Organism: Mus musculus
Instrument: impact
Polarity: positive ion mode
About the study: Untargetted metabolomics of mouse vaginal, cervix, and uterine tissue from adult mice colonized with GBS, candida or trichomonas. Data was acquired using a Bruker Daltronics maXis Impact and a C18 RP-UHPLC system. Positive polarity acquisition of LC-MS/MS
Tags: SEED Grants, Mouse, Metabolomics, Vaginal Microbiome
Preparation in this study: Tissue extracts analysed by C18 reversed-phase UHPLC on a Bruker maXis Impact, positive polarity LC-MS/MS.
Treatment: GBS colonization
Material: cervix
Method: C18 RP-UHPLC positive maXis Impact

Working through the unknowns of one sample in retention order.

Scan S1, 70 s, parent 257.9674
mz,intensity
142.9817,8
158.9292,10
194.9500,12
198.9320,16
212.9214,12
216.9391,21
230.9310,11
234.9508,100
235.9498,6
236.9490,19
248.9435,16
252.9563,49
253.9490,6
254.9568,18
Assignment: Likely inorganic or metal-containing ion.

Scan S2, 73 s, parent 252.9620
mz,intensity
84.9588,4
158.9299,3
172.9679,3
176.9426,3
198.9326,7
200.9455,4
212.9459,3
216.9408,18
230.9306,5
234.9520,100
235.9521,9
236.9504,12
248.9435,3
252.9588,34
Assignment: Likely inorganic or metal-containing ion.

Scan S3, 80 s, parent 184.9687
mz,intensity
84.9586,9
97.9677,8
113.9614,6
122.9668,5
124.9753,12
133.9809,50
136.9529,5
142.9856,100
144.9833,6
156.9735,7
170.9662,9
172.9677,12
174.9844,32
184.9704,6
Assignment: Likely inorganic or metal-containing ion.

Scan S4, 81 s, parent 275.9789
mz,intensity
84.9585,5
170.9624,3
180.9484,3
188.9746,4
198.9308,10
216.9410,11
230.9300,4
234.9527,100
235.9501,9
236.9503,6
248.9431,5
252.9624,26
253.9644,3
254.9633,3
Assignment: Likely inorganic or metal-containing ion.

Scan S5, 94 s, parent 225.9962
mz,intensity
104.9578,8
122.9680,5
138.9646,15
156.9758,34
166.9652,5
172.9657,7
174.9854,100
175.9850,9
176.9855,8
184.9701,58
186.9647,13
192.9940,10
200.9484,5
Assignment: Likely inorganic or metal-containing ion.

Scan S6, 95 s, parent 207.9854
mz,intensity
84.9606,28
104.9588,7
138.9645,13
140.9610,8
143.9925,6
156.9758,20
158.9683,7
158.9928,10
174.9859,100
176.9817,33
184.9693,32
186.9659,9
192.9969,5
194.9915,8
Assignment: Likely inorganic or metal-containing ion.

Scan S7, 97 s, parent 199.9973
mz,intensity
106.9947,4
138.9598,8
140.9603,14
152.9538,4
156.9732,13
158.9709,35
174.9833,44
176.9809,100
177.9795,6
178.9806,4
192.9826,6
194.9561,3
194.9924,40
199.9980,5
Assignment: Likely inorganic or metal-containing ion.

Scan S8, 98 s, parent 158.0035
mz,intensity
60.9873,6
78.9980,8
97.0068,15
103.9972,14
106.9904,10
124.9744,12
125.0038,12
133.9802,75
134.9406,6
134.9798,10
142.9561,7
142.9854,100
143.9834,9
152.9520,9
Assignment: Likely inorganic or metal-containing ion.

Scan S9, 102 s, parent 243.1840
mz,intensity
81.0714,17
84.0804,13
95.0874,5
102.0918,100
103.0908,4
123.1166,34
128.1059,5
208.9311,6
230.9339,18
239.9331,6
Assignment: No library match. Formula: undetermined. Fragments with one fitting formula: 123.1166 C9H15+, 102.0918 C5H12NO+, 84.0804 C5H10N+.

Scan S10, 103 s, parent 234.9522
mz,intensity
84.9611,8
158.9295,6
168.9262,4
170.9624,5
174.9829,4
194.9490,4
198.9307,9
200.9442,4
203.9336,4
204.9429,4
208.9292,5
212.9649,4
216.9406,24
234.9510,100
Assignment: Likely inorganic or metal-containing ion.

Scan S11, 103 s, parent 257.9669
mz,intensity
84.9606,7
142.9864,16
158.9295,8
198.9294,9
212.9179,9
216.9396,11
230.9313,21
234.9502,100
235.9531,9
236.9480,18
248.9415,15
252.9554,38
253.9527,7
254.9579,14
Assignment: Likely inorganic or metal-containing ion.

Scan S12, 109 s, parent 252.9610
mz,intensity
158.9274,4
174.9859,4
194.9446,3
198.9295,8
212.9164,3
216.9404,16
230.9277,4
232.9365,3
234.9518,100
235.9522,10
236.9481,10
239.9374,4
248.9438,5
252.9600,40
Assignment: Likely inorganic or metal-containing ion.

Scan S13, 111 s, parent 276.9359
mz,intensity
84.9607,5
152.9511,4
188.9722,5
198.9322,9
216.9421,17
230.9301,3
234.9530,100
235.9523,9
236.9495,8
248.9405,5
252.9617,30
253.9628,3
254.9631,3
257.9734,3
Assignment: Likely inorganic or metal-containing ion.

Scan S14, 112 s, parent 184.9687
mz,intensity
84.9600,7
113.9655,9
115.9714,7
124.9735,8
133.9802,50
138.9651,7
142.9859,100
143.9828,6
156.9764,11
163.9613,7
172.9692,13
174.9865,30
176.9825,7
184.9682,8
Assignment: Likely inorganic or metal-containing ion.

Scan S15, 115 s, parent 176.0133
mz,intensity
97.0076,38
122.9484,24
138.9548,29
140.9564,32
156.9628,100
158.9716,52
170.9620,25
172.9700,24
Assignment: Likely inorganic or metal-containing ion.
